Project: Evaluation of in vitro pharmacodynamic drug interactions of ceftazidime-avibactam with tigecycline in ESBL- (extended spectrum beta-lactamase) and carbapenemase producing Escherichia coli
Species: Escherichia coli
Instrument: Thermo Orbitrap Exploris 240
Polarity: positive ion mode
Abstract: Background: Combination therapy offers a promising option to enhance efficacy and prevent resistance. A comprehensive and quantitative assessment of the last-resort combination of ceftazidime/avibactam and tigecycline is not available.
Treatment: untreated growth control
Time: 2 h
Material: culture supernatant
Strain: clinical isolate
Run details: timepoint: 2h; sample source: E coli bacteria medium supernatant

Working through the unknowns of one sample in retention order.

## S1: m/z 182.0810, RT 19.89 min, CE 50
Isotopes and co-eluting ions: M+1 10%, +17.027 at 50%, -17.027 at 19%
Dominant [over 30%] at m/z 119.0492 [C8H7O+ (loss of CH5NO2)], 123.0442 [C7H7O2+ (loss of C2H5NO)], 136.0759 [C8H10NO+ (loss of CH2O2)], 165.9259.
Assignment: [M+H]+ of C9H11NO3; a weak lead is Tyrosine, NC(Cc1ccc(O)cc1)C(=O)O or something close to it. Confidence 0.53.
Structure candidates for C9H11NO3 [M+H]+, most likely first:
  Tyrosine, NC(Cc1ccc(O)cc1)C(=O)O 40%
  o-Tyrosine, NC(Cc1ccccc1O)C(=O)O 19%
  3-Hydroxyphenylalanine, NC(Cc1cccc(O)c1)C(=O)O 5%
  something else 36%

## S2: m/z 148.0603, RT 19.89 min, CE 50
Dominant [over 30%] at m/z 84.0441 [C4H6NO+ (loss of CH2O2 + H2O)].
Intermediate [5 to 30%] at m/z 56.0494 [C3H6N+ (loss of C2H4O4)], 84.0807, 85.0839, 102.0551 [C4H8NO2+ (loss of CH2O2)].
Assignment: Ion C5H10NO4+, likely [M+H]+ of C5H9NO4; structure open. Confidence 0.87. The spectrum may be mixed.
Structure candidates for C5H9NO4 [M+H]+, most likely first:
  glutamic acid, NC(CCC(=O)O)C(=O)O 43%
  4-Hydroxyglutamate semialdehyde, NC(CC(O)C=O)C(=O)O 5%
  something else 52%

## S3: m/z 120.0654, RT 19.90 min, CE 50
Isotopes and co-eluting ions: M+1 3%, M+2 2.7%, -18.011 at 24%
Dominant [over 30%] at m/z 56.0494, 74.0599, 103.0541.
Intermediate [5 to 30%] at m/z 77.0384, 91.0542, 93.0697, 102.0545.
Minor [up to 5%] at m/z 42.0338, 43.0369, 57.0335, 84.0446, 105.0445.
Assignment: Composition C4H10NO3+; not identified further.

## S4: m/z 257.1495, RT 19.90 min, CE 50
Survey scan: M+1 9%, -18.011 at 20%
Dominant [over 30%] at m/z 98.0599 [C5H8NO+], 98.0964 [C6H12N+].
Intermediate [5 to 30%] at m/z 57.0860, 70.0652 [C4H8N+], 84.0354, 126.0549 [C6H8NO2+], 156.8445.
Assignment: Ion C12H21N2O4+, likely [M+H]+ of C12H20N2O4; structure open. Class: Carboxylic acids and derivatives. Confidence 0.75.
Structure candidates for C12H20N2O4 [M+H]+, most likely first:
  CCC(C)C(NC(=O)CN1CCCC1=O)C(=O)O 10%
  CC(C)CC(NC(=O)C1CCCN1C=O)C(=O)O (in silico) 6%
  CCC(C)C(NC(=O)C1CCCN1C=O)C(=O)O (in silico) 5%
  CC(C)CC(NC(=O)CN1CCCC1=O)C(=O)O 3%
  something else 76%

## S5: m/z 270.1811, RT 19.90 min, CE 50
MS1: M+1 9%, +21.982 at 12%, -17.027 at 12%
Dominant [over 30%] at m/z 84.0807 [C5H10N+], 112.0758 [C6H10NO+], 183.1493 [C10H19N2O+ (loss of C3H5NO2)], 211.1434 [C11H19N2O2+ (loss of C2H5NO)], 225.1606 [C12H21N2O2+ (loss of CH3NO)].
Assignment: Best ion formula, uncertain: C13H24N3O3+. Confidence 0.69.

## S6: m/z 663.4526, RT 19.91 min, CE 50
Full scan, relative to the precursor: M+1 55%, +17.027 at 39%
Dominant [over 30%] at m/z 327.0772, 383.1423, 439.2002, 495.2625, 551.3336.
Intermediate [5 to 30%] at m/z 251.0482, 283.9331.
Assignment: Composition C42H64O4P+; not identified further. This scan alone may not settle the call.

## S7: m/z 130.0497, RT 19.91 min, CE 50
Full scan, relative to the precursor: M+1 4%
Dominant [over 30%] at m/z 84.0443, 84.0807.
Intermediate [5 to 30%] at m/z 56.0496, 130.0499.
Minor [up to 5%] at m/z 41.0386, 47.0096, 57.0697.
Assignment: Composition C5H8NO3+; not identified further.

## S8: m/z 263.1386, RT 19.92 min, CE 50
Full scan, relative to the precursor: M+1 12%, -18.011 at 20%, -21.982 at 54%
Dominant [over 30%] at m/z 70.0650 [C4H8N+].
Intermediate [5 to 30%] at m/z 61.0108, 86.0961 [C5H12N+].
Minor [up to 5%] at m/z 53.9346, 178.7908, 182.0373.
Assignment: Ion C14H19N2O3+, likely [M+H]+ of C14H18N2O3; structure open. This scan alone may not settle the call. Confidence 0.83.
Structure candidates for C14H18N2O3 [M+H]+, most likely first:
  Prolylyphenylalanine, O=C(O)C(Cc1ccccc1)NC(=O)C1CCCN1 24%
  something else 76%

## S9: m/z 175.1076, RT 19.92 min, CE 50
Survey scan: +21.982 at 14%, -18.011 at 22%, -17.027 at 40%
Dominant [over 30%] at m/z 70.0652 [C4H8N+], 84.0807 [C5H10N+ (loss of C2H5NO3)], 112.0756 [C6H10NO+ (loss of CH5NO2)], 124.8278.
Assignment: Ion C7H15N2O3+, likely [M+H]+ of C7H14N2O3; structure open. Confidence 0.82.

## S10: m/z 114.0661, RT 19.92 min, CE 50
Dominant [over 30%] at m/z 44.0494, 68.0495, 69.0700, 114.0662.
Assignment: Ion C4H8N3O+, likely [M+H]+ of C4H7N3O; structure open. The spectrum may be mixed.

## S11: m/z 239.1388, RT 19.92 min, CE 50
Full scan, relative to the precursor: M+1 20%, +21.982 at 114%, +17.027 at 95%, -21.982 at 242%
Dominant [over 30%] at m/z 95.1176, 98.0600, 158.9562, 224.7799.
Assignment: Best ion formula, uncertain: C12H19N2O3+. Much of the strong signal is not assigned to this ion.

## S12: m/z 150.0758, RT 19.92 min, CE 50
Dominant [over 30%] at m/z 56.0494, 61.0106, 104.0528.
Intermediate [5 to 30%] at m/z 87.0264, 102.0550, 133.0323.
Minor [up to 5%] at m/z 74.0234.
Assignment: Ion C5H12NO4+, likely [M+H]+ of C5H11NO4; structure open. Much of the strong signal is not assigned to this ion. The spectrum may be mixed.

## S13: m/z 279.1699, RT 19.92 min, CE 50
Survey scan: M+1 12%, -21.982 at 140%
Dominant [over 30%] at m/z 70.0651 [C4H8N+], 86.0963 [C5H12N+], 120.0811 [C8H10N+].
Intermediate [5 to 30%] at m/z 182.7981.
Assignment: [M+H]+ of C15H22N2O3; probably H-Ile-Phe, CCC(C)C(N)C(=O)NC(Cc1ccccc1)C(=O)O or a near isomer. Class: Carboxylic acids and derivatives. Confidence 0.82.
Structure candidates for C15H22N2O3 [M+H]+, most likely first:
  H-Leu-Phe-OH, CC(C)CC(N)C(=O)NC(Cc1ccccc1)C(=O)O 15%
  H-Ile-Phe, CCC(C)C(N)C(=O)NC(Cc1ccccc1)C(=O)O 7%
  H-Phe-Leu-OH, CC(C)CC(NC(=O)C(N)Cc1ccccc1)C(=O)O 3%
  something else 75%

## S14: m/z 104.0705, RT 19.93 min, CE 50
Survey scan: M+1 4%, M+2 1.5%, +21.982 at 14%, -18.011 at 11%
Dominant [over 30%] at m/z 56.0494 [C3H6N+ (loss of CH4O2)], 61.0106.
Intermediate [5 to 30%] at m/z 57.0336 [C3H5O+ (loss of CH5NO)], 58.0650 [C3H8N+ (loss of CH2O2)], 60.0810 [C3H10N+ (loss of CO2)], 104.0706 [C4H10NO2+ precursor].
Minor [up to 5%] at m/z 67.9567.
Assignment: Ion C4H10NO2+, likely [M+H]+ of C4H9NO2; structure open. Confidence 0.85.
Structure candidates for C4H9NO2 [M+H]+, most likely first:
  (3-aminooxetan-3-yl)methanol, NC1(CO)COC1 11%
  something else 89%

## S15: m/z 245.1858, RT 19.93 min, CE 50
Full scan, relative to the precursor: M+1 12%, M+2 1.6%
Dominant [over 30%] at m/z 86.0963 [C5H12N+].
Intermediate [5 to 30%] at m/z 69.0697 [C5H9+], 70.0652 [C4H8N+], 181.0968.
Minor [up to 5%] at m/z 80.8903.
Assignment: [M+H]+ of C12H24N2O3; a weak lead is H-Leu-Ile-OH, CCC(C)C(NC(=O)C(N)CC(C)C)C(=O)O or something close to it. Confidence 0.58.

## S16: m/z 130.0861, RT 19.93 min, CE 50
Dominant [over 30%] at m/z 84.0443 [C4H6NO+ (loss of C2H6O)], 84.0807 [C5H10N+ (loss of CH2O2)].
Intermediate [5 to 30%] at m/z 56.0496 [C3H6N+ (loss of C3H6O2)], 130.0861 [C6H12NO2+ precursor].
Minor [up to 5%] at m/z 41.0386, 43.0338, 57.0699 [C4H9+ (loss of C2H3NO2)], 103.9344, 116.0207.
Assignment: [M+H]+ of C6H11NO2; best candidate, uncertain: Pipecolic acid, O=C(O)C1CCCCN1. Confidence 0.70. The spectrum may be mixed.
Structure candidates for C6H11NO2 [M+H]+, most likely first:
  Pipecolic acid, O=C(O)C1CCCCN1 70%
  something else 30%

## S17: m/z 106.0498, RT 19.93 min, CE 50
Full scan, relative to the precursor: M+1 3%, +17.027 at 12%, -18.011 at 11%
Dominant [over 30%] at m/z 60.0443 [C2H6NO+ (loss of CH2O2)].
Intermediate [5 to 30%] at m/z 42.0338 [C2H4N+ (loss of CH2O2 + H2O)], 44.9020, 71.0235, 88.0395 [C3H6NO2+ (loss of H2O)].
Assignment: Likely SERINE, NC(CO)C(=O)O (C3H7NO3, [M+H]+). Class: Carboxylic acids and derivatives. Confidence 0.72.
Structure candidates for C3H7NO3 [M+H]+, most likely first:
  SERINE, NC(CO)C(=O)O 72%
  something else 28%

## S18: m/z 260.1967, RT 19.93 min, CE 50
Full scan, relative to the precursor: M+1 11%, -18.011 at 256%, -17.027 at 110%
Dominant [over 30%] at m/z 84.0806 [C5H10N+].
Intermediate [5 to 30%] at m/z 62.0587, 86.0962 [C5H12N+], 179.1758, 241.1871.
Assignment: [M+H]+ of C12H25N3O3; probably H-Lys-Leu-OH, CC(C)CC(NC(=O)C(N)CCCCN)C(=O)O or a near isomer. Class: Carboxylic acids and derivatives. Confidence 0.71.

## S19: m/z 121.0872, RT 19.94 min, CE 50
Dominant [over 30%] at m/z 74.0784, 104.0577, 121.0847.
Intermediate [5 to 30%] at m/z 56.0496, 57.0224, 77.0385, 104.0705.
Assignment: Low-mass fragments fit 77.0385 C6H5+, 56.0496 C3H6N+. Formula: undetermined. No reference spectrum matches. The spectrum may be mixed.

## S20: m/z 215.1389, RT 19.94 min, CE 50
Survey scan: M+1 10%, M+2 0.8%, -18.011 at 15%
Dominant [over 30%] at m/z 70.0650 [C4H8N+].
Minor [up to 5%] at m/z 215.1405 [C10H19N2O3+ precursor].
Assignment: [M+H]+ of C10H18N2O3; probably H-Pro-Val-OH, CC(C)C(NC(=O)C1CCCN1)C(=O)O or a near isomer. Confidence 0.78.
Structure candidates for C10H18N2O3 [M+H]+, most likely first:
  H-Pro-Val-OH, CC(C)C(NC(=O)C1CCCN1)C(=O)O 78%
  something else 22%

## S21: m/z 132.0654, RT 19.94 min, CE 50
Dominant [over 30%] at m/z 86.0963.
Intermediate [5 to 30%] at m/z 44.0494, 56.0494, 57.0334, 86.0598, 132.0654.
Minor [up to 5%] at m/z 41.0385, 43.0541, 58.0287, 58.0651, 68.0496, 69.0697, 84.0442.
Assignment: Composition C5H10NO3+; not identified further. Much of the strong signal is not assigned to this ion. The spectrum may be mixed.

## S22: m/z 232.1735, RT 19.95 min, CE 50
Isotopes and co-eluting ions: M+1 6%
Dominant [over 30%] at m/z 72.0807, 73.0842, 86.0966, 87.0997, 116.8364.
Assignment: Composition C11H23N2O3+; not identified further. The selected precursor is its M+1 isotope peak.
